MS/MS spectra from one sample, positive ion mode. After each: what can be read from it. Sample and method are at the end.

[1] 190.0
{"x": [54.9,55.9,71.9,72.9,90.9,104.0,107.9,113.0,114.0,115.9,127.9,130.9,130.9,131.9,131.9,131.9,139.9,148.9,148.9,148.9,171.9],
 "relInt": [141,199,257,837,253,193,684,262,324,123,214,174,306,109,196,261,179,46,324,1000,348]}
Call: Reads as inorganic or metal-containing ion. A better scan would help confirm this. (p = 0.78). RT = 19.9 min

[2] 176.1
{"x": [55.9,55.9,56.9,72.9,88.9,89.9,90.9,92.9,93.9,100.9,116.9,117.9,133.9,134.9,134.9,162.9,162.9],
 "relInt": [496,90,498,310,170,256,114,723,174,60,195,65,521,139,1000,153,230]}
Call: Reads as inorganic or metal-containing ion. A better scan would help confirm this. (p = 0.78). RT = 19.9 min

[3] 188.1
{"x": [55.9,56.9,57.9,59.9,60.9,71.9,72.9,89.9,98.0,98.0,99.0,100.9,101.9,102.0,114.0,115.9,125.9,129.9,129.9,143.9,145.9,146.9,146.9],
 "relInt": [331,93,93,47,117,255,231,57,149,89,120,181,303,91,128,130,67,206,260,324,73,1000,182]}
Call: Reads as inorganic or metal-containing ion. A better scan would help confirm this. (p = 0.78). RT = 19.9 min

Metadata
Mass spectrometer: ABI Sciex 5600 TripleTOF
Preparation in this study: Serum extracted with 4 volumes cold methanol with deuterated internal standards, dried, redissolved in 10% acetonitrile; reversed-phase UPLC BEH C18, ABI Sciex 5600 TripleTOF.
Run type: standard
Sample: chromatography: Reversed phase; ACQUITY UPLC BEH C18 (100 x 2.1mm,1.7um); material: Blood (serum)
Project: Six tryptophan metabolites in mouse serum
